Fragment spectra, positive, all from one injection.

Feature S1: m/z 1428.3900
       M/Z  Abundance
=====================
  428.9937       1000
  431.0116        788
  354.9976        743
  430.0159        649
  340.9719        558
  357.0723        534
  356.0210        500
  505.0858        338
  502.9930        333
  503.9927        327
Reads as siloxane background ion. This scan alone may not settle the call. Elutes at 1596 s.

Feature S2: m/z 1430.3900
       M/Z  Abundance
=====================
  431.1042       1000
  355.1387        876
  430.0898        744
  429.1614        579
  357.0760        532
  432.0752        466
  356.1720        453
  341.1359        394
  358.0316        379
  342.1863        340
Reads as siloxane background ion. This scan alone may not settle the call. Elutes at 1600 s.

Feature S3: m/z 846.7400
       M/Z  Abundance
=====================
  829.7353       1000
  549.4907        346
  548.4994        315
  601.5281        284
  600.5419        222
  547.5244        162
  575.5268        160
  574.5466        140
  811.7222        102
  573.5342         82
Best ion formula, uncertain: C53H98NO6+. What was isolated is the M+2 isotope of that ion. Elutes at 1601 s.

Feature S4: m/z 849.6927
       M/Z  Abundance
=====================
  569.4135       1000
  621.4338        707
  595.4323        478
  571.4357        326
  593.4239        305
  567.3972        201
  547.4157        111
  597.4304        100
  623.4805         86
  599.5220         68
The ion is C53H94NaO6+. This scan alone may not settle the call. Elutes at 1604 s.

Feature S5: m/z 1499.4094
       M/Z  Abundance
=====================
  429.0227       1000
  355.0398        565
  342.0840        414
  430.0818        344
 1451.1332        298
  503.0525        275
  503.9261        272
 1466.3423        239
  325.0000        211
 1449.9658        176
Reads as siloxane background ion. This scan alone may not settle the call. Elutes at 1610 s.

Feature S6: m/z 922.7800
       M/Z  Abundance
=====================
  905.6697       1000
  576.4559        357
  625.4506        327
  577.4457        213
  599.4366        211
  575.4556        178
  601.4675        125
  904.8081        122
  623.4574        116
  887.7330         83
Best ion formula, uncertain: C59H104NO6+. This scan alone may not settle the call. Much of the strong signal is not assigned to this ion. Elutes at 1614 s.

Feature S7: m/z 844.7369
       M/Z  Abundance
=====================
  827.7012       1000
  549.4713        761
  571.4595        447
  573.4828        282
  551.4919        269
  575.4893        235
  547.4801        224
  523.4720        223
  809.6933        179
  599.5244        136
The ion is C53H98NO6+. Elutes at 1616 s.

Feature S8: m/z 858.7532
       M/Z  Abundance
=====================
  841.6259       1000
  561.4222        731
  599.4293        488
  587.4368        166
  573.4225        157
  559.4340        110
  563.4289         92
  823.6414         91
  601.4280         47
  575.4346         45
The ion is C54H100NO6+. This scan alone may not settle the call. Much of the strong signal is not assigned to this ion. Elutes at 1616 s.

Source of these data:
Acquired on: LTQ Velos ETD
Preparation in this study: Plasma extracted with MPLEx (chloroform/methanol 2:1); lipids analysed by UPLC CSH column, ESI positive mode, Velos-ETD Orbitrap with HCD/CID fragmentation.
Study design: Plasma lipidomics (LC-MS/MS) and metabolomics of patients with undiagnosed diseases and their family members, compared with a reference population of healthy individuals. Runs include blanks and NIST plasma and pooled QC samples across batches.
Method: LC-MS/MS lipidomics, positive mode
Run type: pooled QC
Data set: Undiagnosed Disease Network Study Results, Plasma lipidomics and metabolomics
